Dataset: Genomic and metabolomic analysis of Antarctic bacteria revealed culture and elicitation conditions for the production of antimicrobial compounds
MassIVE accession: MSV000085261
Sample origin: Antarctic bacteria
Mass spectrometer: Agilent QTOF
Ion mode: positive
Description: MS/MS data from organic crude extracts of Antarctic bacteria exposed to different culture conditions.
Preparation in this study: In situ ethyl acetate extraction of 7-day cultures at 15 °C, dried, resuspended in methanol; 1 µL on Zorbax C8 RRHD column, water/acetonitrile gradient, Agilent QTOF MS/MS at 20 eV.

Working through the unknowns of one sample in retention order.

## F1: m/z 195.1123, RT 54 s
51.0235 : 47% "C4H3+ loss of C6H12N2O2"; 53.0326 : 22%; 56.0509 : 30%; 56.0596 : 10%; 62.0156 : 18%; 65.0413 : 11%; 68.0509 : 25% "C4H6N+ loss of C6H9NO2"; 69.0445 : 34% "C3H5N2+ loss of C7H10O2"; 70.0655 : 100% "C4H8N+ loss of C6H7NO2"; 75.0209 : 11%; 94.0624 : 24%; 114.0494 : 14%; 128.0452 : 7%; 142.0642 : 2%
Annotation?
Ion formula probably C10H15N2O2+.
Structure candidates for C10H14N2O2 [M+H]+, most likely first: O=C1C2CCCN2C(=O)C2CCCN12 16%; something else 84%

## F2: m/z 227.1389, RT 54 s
54.0339 : 9% "C3H4N+ loss of C8H15NO3"; 55.0404 : 14%; 55.9338 : 9%; 57.0565 : 4%; 58.0282 : 9% "C2H4NO+ loss of C9H15NO2"; 58.0651 : 21% "C3H8N+ loss of C8H11NO3"; 66.0350 : 10% "C4H4N+ loss of C7H15NO3"; 67.0538 : 12% "C5H7+ loss of C6H12N2O3"; 68.0489 : 100% "C4H6N+ loss of C7H13NO3"; 69.0565 : 11%; 70.0568 : 4%; 72.0477 : 11%; 78.0323 : 40% "C5H4N+ loss of C6H15NO3"; 80.0532 : 3%; 86.0594 : 8% "C4H8NO+ loss of C7H11NO2"; 89.0377 : 6% "C7H5+ loss of C4H14N2O3"; 90.0334 : 7% "C6H4N+ loss of C5H15NO3"; 92.0456 : 7%; 106.0645 : 4%; 107.0594 : 9% "C6H7N2+ loss of C5H12O3"; 120.0499 : 4%; 128.0579 : 8%; 136.0750 : 8% "C8H10NO+ loss of C3H9NO2"; 143.0613 : 10% "C9H7N2+ loss of C2H12O3"; 153.0570 : 6%; 155.0564 : 10%; 165.0539 : 16%; 181.0855 : 4% "C10H13O3+ loss of CH6N2"
Identity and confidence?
Tentatively cyclo(L-Leu-L-4-Hyp), CC(C)CC1NC(=O)C2CC(O)CN2C1=O or a related isomer (C11H18N2O3, [M+H]+). A better scan would help confirm this.
Structure candidates for C11H18N2O3 [M+H]+, most likely first: cyclo(L-Leu-L-4-Hyp), CC(C)CC1NC(=O)C2CC(O)CN2C1=O 21%; CC(C)CC1NC(=O)C2C(O)CCN2C1=O 5%; CCC(C)C1NC(=O)C2CC(O)CN2C1=O 4%; CCC(C)C1NC(=O)C2C(O)CCN2C1=O 4%; something else 66%

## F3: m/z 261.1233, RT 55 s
51.0222 : 13% "C4H3+"; 54.0345 : 7% "C3H4N+"; 56.9630 : 12%; 58.0645 : 30% "C3H8N+"; 65.0388 : 13% "C5H5+ loss of C9H12N2O3"; 68.0491 : 88% "C4H6N+ loss of C10H11NO3"; 69.0531 : 6%; 70.0634 : 70% "C4H8N+ loss of C10H9NO3"; 77.0387 : 100% "C6H5+ loss of C8H12N2O3"; 78.0348 : 4%; 79.0555 : 5% "C6H7+ loss of C8H10N2O3"; 80.9605 : 12%; 82.0681 : 6%; 86.0600 : 46% "C4H8NO+ loss of C10H9NO2"; 87.0637 : 10%; 91.0524 : 20% "C7H7+ loss of C7H10N2O3"; 94.0604 : 8%; 96.0443 : 4% "C5H6NO+ loss of C9H11NO2"; 98.0460 : 12%; 103.0528 : 20% "C8H7+ loss of C6H10N2O3"; 107.0469 : 9%; 108.0536 : 3%; 115.0510 : 3%; 119.0567 : 3%; 130.0626 : 9%; 140.0605 : 5%; 147.0905 : 8% "C9H11N2+ loss of C5H6O3"; 156.0732 : 3%
Best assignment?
Tentatively cyclo(tyrosyl-prolyl), O=C1NC(Cc2ccc(O)cc2)C(=O)N2CCCC12 or a related isomer (C14H16N2O3, [M+H]+).
Structure candidates for C14H16N2O3 [M+H]+, most likely first: cyclo(tyrosyl-prolyl), O=C1NC(Cc2ccc(O)cc2)C(=O)N2CCCC12 62%; O=C1C2CCCN2C(=O)C(Cc2ccccc2)N1O (in silico) 3%; something else 35%

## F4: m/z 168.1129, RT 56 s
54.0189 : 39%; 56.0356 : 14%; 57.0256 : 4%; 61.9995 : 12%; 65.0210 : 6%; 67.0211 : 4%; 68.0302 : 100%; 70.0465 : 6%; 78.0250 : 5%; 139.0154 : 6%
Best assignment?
Ion formula probably C8H14N3O+. A better scan would help confirm this. Much of the strong signal is not assigned to this ion.

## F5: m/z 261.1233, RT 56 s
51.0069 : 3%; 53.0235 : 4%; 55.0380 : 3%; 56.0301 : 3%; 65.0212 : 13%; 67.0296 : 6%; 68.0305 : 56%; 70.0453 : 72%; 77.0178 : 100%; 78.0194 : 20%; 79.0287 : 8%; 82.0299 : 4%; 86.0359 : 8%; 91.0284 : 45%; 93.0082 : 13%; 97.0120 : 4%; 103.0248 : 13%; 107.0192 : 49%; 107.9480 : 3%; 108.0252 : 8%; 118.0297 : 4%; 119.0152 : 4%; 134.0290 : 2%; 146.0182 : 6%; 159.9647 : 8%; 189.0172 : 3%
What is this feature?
The ion is C14H17N2O3+. A better scan would help confirm this. Much of the strong signal is not assigned to this ion.

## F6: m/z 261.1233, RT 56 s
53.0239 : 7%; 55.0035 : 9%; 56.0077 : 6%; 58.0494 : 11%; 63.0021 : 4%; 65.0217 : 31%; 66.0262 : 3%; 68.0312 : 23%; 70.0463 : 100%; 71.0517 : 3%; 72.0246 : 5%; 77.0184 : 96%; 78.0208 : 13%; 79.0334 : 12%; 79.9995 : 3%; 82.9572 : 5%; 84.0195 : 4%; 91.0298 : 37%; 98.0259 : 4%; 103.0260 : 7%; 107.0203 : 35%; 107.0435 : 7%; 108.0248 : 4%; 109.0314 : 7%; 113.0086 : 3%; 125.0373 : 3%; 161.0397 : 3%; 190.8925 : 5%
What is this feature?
The ion is C14H17N2O3+. A better scan would help confirm this. Much of the strong signal is not assigned to this ion.

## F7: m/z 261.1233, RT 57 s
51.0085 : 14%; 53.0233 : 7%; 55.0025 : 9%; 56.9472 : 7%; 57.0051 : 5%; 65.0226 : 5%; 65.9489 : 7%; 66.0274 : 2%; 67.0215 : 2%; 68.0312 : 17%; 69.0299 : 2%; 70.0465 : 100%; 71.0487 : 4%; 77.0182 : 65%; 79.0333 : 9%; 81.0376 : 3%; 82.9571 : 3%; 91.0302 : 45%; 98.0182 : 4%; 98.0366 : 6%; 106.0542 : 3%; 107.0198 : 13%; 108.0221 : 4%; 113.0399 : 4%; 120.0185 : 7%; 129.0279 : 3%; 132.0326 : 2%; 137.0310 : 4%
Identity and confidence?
The ion is C14H17N2O3+. A better scan would help confirm this. Much of the strong signal is not assigned to this ion.

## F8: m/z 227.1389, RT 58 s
51.0222 : 4% "C4H3+ loss of C7H16N2O3"; 53.0386 : 21% "C4H5+ loss of C7H14N2O3"; 54.0322 : 7% "C3H4N+ loss of C8H15NO3"; 55.0157 : 5%; 56.0524 : 4%; 57.0331 : 3%; 57.0581 : 5%; 58.0269 : 8% "C2H4NO+ loss of C9H15NO2"; 58.0640 : 21% "C3H8N+ loss of C8H11NO3"; 59.0689 : 4%; 68.0496 : 100% "C4H6N+ loss of C7H13NO3"; 69.0327 : 4%; 70.0652 : 7% "C4H8N+ loss of C7H11NO3"; 71.0344 : 4%; 80.0504 : 11% "C5H6N+ loss of C6H13NO3"; 86.0585 : 14% "C4H8NO+ loss of C7H11NO2"; 87.0610 : 6%; 94.0621 : 6%; 103.0511 : 7% "C3H7N2O2+ loss of C8H12O"
Best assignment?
Tentatively cyclo(L-Leu-L-4-Hyp), CC(C)CC1NC(=O)C2CC(O)CN2C1=O or a related isomer (C11H18N2O3, [M+H]+). Class: Carboxylic acids and derivatives.
Structure candidates for C11H18N2O3 [M+H]+, most likely first: cyclo(L-Leu-L-4-Hyp), CC(C)CC1NC(=O)C2CC(O)CN2C1=O 22%; CC(C)CC1NC(=O)C2C(O)CCN2C1=O 6%; CCC(C)C1NC(=O)C2CC(O)CN2C1=O 4%; CCC(C)C1NC(=O)C2C(O)CCN2C1=O 4%; something else 64%

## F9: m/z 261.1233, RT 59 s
51.0251 : 9%; 53.0393 : 6% "C4H5+"; 55.0173 : 18% "C3H3O+"; 56.9652 : 9%; 57.0202 : 10%; 58.0642 : 12% "C3H8N+"; 65.0381 : 19% "C5H5+ loss of C9H12N2O3"; 68.0488 : 90% "C4H6N+ loss of C10H11NO3"; 69.0560 : 4%; 70.0654 : 66% "C4H8N+ loss of C10H9NO3"; 71.0593 : 5% "C3H7N2+ loss of C11H10O3"; 77.0379 : 100% "C6H5+ loss of C8H12N2O3"; 78.0419 : 10%; 79.0564 : 4%; 85.0393 : 7% "C3H5N2O+ loss of C11H12O2"; 86.0629 : 6%; 91.0537 : 39% "C7H7+ loss of C7H10N2O3"; 95.0446 : 8%; 97.0376 : 8%; 98.0466 : 10%; 103.0536 : 22% "C8H7+ loss of C6H10N2O3"; 104.0540 : 7%; 107.0495 : 20% "C7H7O+ loss of C7H10N2O2"; 109.0504 : 6%; 109.9861 : 7% "C4NO3+ loss of C10H17N"; 117.0534 : 7% "C5H9O3+ loss of C9H8N2"; 118.0628 : 6%; 158.0667 : 5%
Which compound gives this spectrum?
Tentatively cyclo(tyrosyl-prolyl), O=C1NC(Cc2ccc(O)cc2)C(=O)N2CCCC12 or a related isomer (C14H16N2O3, [M+H]+).
Structure candidates for C14H16N2O3 [M+H]+, most likely first: cyclo(tyrosyl-prolyl), O=C1NC(Cc2ccc(O)cc2)C(=O)N2CCCC12 63%; O=C1C2CCCN2C(=O)C(Cc2ccccc2)N1O (in silico) 3%; something else 34%

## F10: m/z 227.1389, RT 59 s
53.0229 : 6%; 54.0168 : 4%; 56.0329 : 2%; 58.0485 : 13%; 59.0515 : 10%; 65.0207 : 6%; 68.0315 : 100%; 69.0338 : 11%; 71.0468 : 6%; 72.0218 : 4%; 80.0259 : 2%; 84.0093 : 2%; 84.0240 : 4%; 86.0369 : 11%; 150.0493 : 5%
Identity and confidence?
Ion formula probably C11H19N2O3+. A better scan would help confirm this. Much of the strong signal is not assigned to this ion.

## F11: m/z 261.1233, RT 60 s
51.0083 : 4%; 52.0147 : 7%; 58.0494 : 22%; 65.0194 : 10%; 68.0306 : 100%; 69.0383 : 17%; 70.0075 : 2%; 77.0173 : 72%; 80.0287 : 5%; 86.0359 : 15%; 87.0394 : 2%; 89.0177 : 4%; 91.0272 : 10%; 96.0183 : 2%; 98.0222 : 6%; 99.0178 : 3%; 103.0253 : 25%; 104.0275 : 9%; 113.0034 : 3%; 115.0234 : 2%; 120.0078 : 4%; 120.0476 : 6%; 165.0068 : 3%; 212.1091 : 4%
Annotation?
The ion is C14H17N2O3+. A better scan would help confirm this. Much of the strong signal is not assigned to this ion.

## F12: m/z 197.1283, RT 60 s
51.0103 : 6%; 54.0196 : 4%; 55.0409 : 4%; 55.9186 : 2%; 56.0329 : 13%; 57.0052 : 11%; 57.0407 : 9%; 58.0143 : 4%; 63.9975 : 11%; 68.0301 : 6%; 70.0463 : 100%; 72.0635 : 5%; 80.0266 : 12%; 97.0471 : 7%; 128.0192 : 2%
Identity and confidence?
Ion formula probably C10H17N2O2+. A better scan would help confirm this. Much of the strong signal is not assigned to this ion.

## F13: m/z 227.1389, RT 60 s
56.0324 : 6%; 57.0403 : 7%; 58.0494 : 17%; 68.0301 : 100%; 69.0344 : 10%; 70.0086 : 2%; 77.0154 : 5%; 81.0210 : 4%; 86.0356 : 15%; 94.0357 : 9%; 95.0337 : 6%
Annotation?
Ion formula probably C11H19N2O3+. A better scan would help confirm this. Much of the strong signal is not assigned to this ion.

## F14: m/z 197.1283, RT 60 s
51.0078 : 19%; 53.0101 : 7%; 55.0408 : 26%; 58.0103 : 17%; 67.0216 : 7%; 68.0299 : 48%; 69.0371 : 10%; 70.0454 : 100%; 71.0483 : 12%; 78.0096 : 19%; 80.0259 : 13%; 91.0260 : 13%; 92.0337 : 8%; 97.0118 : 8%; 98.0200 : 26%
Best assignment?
Ion formula probably C10H17N2O2+. A better scan would help confirm this. Much of the strong signal is not assigned to this ion.

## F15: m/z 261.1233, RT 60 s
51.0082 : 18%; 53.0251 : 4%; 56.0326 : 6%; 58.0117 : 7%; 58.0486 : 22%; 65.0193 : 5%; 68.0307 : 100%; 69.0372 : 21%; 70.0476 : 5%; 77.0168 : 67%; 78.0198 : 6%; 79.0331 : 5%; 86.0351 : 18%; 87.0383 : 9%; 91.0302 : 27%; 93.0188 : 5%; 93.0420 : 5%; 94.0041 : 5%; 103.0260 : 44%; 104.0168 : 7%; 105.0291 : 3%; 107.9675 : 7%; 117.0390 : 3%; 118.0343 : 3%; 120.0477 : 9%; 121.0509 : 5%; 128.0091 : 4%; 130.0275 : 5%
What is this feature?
The ion is C14H17N2O3+. A better scan would help confirm this. Much of the strong signal is not assigned to this ion.

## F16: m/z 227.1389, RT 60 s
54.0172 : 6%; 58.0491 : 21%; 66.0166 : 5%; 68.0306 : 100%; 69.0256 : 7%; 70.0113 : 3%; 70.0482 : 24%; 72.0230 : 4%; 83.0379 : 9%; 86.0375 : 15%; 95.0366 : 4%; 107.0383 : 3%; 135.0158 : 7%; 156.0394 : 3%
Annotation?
Ion formula probably C11H19N2O3+. A better scan would help confirm this. Much of the strong signal is not assigned to this ion.

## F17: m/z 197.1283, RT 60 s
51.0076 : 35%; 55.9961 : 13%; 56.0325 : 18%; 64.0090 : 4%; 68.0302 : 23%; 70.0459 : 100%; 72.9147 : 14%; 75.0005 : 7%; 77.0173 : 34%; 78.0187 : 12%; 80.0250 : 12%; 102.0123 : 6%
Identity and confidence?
Ion formula probably C10H17N2O2+. A better scan would help confirm this. Much of the strong signal is not assigned to this ion.

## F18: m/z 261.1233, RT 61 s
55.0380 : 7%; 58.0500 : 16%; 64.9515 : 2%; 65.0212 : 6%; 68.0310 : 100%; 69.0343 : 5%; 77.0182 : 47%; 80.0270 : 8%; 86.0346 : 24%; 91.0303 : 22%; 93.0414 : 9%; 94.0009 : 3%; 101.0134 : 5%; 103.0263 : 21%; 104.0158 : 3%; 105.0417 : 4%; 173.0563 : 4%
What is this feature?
The ion is C14H17N2O3+. A better scan would help confirm this. Much of the strong signal is not assigned to this ion.

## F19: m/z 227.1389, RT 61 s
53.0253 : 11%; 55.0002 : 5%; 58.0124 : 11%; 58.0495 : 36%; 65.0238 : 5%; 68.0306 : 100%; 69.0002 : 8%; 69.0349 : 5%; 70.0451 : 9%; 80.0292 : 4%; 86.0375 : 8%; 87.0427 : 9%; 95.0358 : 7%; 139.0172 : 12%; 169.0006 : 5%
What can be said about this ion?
Ion formula probably C11H19N2O3+. A better scan would help confirm this. Much of the strong signal is not assigned to this ion.
